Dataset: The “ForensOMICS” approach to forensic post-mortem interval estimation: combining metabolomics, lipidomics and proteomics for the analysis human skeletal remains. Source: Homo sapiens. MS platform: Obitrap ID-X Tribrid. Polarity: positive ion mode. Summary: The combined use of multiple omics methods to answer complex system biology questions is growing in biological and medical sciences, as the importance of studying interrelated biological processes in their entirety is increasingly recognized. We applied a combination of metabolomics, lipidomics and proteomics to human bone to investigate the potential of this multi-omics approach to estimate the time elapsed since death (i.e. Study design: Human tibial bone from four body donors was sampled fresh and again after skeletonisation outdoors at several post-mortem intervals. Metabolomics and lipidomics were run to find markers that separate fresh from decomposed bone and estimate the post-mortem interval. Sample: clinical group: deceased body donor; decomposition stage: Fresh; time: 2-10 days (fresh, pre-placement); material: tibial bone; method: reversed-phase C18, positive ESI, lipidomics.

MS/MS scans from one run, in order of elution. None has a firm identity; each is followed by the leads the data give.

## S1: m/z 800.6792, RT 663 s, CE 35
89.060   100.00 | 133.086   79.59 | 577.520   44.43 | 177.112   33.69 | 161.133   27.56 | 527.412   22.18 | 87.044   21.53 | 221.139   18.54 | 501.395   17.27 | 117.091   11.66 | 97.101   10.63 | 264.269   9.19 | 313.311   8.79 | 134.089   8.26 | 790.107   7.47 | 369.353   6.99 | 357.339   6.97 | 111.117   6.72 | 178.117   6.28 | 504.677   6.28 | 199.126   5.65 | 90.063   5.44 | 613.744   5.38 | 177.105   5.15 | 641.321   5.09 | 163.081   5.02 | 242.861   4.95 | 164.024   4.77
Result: Tentative composition C50H90NO6+.
Peaks:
- 577.520 C37H69O4+
- 527.412 C34H55O4+
- 501.395 C32H53O4+
- 369.353 C27H45+
- 313.311 C20H41O2+
- 264.269 C18H34N+
- 161.133 C12H17+
- 117.091 C6H13O2+
- 111.117 C8H15+
- 97.101 C7H13+
- 87.044 C4H7O2+

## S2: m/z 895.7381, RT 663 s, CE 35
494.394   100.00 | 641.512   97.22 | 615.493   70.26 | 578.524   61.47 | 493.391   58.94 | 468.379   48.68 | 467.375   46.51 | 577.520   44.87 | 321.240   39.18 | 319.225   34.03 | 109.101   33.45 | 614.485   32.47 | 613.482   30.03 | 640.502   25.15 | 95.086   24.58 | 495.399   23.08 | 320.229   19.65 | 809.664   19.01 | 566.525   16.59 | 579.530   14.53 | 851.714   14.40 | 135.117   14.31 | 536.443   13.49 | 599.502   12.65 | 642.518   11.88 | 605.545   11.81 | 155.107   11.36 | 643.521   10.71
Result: Tentative composition C55H100NaO7+.
Peaks:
- 640.502 C39H69NaO5+•
- 579.530 C35H72NaO4+
- 577.520 C37H69O4+
- 493.391 C30H53O5+
- 467.375 C28H51O5+
- 321.240 C18H34NaO3+
- 319.225 C18H32NaO3+
- 155.107 C9H15O2+
- 135.117 C10H15+
- 109.101 C8H13+
- 95.086 C7H11+

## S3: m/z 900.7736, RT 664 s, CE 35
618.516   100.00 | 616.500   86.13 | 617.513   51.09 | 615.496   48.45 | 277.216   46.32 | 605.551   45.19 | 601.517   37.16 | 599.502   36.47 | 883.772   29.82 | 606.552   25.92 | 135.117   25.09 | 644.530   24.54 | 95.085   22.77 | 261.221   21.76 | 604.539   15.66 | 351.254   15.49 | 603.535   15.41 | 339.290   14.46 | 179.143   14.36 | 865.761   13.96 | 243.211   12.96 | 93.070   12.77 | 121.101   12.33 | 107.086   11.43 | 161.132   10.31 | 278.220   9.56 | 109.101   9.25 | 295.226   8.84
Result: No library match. No formula scored well. By mass alone: 161.132 C12H17+, 135.117 C10H15+, 121.101 C9H13+, 109.101 C8H13+, 107.086 C8H11+, 95.085 C7H11+, 93.070 C7H9+.

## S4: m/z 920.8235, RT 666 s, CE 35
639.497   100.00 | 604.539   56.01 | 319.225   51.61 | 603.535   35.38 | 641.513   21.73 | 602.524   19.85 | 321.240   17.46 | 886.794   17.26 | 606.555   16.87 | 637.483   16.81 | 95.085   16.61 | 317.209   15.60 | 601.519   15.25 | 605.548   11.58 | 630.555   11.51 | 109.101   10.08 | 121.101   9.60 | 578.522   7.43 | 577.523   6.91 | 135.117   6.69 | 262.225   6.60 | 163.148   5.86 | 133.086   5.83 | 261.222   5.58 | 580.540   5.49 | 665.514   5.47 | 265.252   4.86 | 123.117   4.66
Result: Tentative composition C57H108NO7+. The selected precursor is its M+2 isotope peak.

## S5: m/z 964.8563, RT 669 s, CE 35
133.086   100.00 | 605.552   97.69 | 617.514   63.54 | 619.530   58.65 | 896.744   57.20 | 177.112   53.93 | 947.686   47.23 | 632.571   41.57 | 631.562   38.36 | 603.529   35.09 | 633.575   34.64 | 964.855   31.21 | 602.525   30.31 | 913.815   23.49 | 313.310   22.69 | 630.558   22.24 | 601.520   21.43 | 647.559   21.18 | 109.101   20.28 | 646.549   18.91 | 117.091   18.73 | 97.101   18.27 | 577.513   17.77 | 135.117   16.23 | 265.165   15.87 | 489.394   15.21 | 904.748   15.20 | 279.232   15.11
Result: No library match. No formula scored well. By mass alone: 135.117 C10H15+, 117.091 C6H13O2+, 109.101 C8H13+, 97.101 C7H13+.

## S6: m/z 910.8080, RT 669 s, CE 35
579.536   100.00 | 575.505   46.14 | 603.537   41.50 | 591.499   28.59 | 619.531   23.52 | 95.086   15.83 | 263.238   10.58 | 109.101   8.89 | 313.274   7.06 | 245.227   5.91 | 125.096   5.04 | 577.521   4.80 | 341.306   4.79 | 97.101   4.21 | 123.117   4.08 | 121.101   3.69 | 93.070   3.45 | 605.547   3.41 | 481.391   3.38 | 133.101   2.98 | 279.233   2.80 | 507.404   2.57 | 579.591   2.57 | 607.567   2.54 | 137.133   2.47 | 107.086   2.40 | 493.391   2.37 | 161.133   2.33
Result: Tentative composition C55H108NO8+.

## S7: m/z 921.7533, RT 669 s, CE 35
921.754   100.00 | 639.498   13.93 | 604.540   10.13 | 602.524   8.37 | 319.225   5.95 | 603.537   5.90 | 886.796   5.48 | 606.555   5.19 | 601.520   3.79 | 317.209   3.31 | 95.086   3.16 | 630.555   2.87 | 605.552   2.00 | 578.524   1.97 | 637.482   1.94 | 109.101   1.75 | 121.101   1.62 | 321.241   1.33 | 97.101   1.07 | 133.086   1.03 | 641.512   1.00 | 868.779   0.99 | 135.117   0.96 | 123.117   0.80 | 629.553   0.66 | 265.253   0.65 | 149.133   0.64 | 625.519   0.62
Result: Tentative composition C57H102NaO7+.
Peaks:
- 921.754 precursor
- 641.512 C39H70NaO5+
- 637.482 C39H66NaO5+
- 629.553 C41H73O4+
- 605.552 C39H73O4+
- 603.537 C39H71O4+
- 601.520 C39H69O4+
- 321.241 C18H34NaO3+
- 319.225 C18H32NaO3+
- 317.209 C18H30NaO3+
- 265.253 C18H33O+
- 149.133 C11H17+
- 135.117 C10H15+
- 123.117 C9H15+
- 121.101 C9H13+
- 109.101 C8H13+
- 97.101 C7H13+
- 95.086 C7H11+

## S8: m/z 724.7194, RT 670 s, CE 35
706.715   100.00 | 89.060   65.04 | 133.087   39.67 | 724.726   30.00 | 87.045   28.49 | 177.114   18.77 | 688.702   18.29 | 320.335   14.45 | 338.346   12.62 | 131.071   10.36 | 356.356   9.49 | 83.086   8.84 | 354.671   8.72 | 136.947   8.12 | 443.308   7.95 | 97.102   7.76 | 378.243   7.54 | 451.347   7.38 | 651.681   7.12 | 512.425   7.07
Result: Tentative composition C46H94NO4+. The spectrum may be mixed.

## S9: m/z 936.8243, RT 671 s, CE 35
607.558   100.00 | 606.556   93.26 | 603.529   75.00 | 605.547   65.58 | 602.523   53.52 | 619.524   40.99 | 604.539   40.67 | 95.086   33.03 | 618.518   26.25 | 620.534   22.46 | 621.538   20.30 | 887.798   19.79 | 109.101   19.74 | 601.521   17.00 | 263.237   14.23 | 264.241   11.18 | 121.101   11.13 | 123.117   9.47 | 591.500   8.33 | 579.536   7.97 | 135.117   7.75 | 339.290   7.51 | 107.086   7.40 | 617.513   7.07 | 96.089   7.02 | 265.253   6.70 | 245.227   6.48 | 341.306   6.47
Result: Tentative composition C57H110NO8+.

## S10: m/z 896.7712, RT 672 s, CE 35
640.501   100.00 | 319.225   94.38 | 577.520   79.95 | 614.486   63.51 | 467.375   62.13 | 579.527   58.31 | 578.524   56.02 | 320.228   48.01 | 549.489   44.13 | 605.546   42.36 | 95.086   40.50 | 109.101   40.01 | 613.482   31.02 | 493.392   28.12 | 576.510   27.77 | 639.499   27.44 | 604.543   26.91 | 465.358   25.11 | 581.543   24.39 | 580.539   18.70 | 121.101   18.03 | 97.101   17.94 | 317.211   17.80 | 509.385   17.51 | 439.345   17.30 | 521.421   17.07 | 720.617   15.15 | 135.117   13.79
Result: Tentative composition C57H102NO6+. A better scan would help confirm this. The spectrum may be mixed.
Peaks:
- 720.617 C44H82NO6+ loss of C13H20
- 639.499 C41H67O5+
- 613.482 C39H65O5+
- 577.520 C37H69O4+
- 576.510 C37H68O4+•
- 549.489 C35H65O4+
- 521.421 C32H57O5+
- 509.385 C30H53O6+
- 493.392 C33H51NO2+•
- 467.375 C28H51O5+
- 465.358 C28H49O5+
- 439.345 C29H45NO2+•
- 317.211 C20H29O3+
- 135.117 C10H15+
- 121.101 C9H13+
- 109.101 C8H13+
- 97.101 C7H13+
- 95.086 C7H11+

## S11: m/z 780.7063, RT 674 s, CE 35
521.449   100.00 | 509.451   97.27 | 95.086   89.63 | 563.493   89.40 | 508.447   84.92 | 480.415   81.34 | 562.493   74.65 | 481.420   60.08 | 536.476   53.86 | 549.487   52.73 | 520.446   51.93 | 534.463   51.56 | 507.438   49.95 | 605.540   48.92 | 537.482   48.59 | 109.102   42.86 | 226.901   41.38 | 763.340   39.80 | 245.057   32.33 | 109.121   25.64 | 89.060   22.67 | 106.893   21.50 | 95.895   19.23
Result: The ion is C48H94NO6+.

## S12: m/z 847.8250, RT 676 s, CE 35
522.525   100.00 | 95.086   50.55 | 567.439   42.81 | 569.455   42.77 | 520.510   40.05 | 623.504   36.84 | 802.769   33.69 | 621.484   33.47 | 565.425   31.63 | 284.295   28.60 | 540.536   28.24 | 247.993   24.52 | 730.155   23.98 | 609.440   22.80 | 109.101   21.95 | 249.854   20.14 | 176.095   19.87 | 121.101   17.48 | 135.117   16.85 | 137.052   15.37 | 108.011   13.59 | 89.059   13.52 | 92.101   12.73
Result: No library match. No formula scored well. By mass alone: 135.117 C10H15+, 121.101 C9H13+, 109.101 C8H13+, 95.086 C7H11+, 89.059 C4H9O2+.

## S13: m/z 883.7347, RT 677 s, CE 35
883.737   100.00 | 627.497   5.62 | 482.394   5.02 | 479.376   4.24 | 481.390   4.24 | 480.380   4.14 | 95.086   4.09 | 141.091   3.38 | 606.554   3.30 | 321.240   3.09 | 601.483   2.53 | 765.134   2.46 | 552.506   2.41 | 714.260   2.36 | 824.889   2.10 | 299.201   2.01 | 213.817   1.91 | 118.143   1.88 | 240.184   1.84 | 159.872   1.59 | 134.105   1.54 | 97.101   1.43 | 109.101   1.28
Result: Tentative composition C54H100NaO7+.
Peaks:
- 883.737 precursor
- 627.497 C38H68NaO5+
- 601.483 C38H65O5+
- 481.390 C29H53O5+
- 321.240 C18H34NaO3+
- 299.201 C20H27O2+
- 141.091 C8H13O2+
- 109.101 C8H13+
- 97.101 C7H13+
- 95.086 C7H11+

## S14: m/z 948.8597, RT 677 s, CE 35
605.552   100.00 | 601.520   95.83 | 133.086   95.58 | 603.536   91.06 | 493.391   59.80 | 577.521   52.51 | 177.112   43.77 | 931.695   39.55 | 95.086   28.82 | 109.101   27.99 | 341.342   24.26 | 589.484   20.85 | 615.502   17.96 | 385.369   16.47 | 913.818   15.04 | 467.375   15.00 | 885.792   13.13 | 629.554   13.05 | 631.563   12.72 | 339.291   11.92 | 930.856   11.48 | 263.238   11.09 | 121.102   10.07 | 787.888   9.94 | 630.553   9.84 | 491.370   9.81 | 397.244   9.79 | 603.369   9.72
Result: Tentative composition C59H114NO7+.
Peaks:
- 885.792 C57H105O6+ loss of C2H9NO
- 605.552 C39H73O4+
- 603.536 C39H71O4+
- 577.521 C37H69O4+
- 493.391 C30H53O5+
- 467.375 C28H51O5+
- 385.369 C24H49O3+
- 341.342 C22H45O2+
- 339.291 C21H39O3+
- 263.238 C18H31O+
- 121.102 C9H13+
- 109.101 C8H13+
- 95.086 C7H11+

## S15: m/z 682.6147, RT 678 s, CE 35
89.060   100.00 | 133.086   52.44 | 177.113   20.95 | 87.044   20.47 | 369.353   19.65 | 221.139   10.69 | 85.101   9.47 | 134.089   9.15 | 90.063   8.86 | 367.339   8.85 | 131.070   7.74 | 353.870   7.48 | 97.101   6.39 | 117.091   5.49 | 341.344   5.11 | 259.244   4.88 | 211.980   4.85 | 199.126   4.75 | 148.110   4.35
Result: Probably CE 18:2;O, C45H76O3, as [M+NH4]+. The spectrum may be mixed.
Peaks:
- 369.353 C27H45+
- 131.070 C6H11O3+
- 117.091 C6H13O2+
- 97.101 C7H13+
- 87.044 C4H7O2+
- 85.101 C6H13+

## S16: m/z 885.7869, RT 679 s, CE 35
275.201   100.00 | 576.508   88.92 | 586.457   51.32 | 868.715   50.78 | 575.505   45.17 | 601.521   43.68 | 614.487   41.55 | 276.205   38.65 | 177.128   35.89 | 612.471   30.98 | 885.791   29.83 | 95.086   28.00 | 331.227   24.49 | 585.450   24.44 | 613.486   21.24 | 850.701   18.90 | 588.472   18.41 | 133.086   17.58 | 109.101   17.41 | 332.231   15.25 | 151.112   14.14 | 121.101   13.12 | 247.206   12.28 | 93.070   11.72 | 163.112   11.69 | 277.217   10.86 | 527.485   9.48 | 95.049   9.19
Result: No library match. No formula scored well. By mass alone: 163.112 C11H15O+, 151.112 C10H15O+, 121.101 C9H13+, 109.101 C8H13+, 95.086 C7H11+, 95.049 C6H7O+, 93.070 C7H9+. The spectrum may be mixed.

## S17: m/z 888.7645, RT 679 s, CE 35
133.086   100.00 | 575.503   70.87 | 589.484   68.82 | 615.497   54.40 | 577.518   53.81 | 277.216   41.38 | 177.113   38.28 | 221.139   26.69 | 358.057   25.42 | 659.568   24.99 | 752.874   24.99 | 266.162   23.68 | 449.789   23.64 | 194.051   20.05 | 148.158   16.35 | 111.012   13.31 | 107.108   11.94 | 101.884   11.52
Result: Tentative composition C55H102NO7+. Likely class: Glycerolipids. A better scan would help confirm this.
Peaks:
- 615.497 C39H67O5+
- 589.484 C37H65O5+
- 577.518 C37H69O4+
- 575.503 C37H67O4+
- 277.216 C18H29O2+

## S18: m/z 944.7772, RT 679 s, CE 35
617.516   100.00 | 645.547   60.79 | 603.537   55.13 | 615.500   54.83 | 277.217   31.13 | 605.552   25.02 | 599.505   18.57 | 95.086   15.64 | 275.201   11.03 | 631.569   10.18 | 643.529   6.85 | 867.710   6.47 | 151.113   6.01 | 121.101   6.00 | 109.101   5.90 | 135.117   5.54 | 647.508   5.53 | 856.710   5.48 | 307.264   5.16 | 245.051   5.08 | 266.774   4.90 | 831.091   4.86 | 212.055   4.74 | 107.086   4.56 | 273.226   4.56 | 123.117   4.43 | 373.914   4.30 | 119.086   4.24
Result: Tentative composition C61H102NO6+. The spectrum may be mixed.
Peaks:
- 645.547 C41H73O5+
- 643.529 C41H71O5+
- 631.569 C44H73NO+•
- 617.516 C39H69O5+
- 615.500 C39H67O5+
- 605.552 C39H73O4+
- 603.537 C39H71O4+
- 599.505 C39H67O4+
- 307.264 C20H35O2+
- 277.217 C18H29O2+
- 275.201 C18H27O2+
- 212.055 C9H10NO5+
- 151.113 C10H15O+
- 135.117 C10H15+
- 123.117 C9H15+
- 121.101 C9H13+
- 119.086 C9H11+
- 109.101 C8H13+
- 107.086 C8H11+
- 95.086 C7H11+

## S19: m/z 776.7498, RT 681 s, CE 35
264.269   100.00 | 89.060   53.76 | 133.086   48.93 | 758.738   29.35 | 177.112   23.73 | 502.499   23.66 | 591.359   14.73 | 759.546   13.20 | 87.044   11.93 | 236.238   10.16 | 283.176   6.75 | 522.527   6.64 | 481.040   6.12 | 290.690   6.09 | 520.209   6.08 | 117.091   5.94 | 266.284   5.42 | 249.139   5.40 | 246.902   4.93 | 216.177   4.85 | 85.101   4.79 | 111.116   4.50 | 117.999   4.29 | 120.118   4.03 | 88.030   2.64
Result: [M+H]+ of C50H97NO4; a weak lead is CCCCCCCCCCCCCC=CC(O)C(COC(=O)CCCCCCCCCCCCCCC)NC(=O)CCCCCCCCCCCCCCC or something close to it. Likely class: Fatty Acyls.
Peaks:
- 758.738 C50H96NO3+ loss of H2O
- 522.527 C34H68NO2+
- 502.499 C34H64NO+
- 266.284 C18H36N+
- 264.269 C18H34N+
- 236.238 C16H30N+
- 117.091 C6H13O2+
- 111.116 C8H15+
- 87.044 C4H7O2+
- 85.101 C6H13+
Candidates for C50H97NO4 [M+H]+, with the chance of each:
- CCCCCCCCCCCCCC=CC(O)C(COC(=O)CCCCCCCCCCCCCCC)NC(=O)CCCCCCCCCCCCCCC 0.52
- CCCCCCCCCCCCCC=CC(O)C(CO)N(C(=O)CCCCCCCCCCCCCCC)C(=O)CCCCCCCCCCCCCCC 0.04
- not listed 0.44
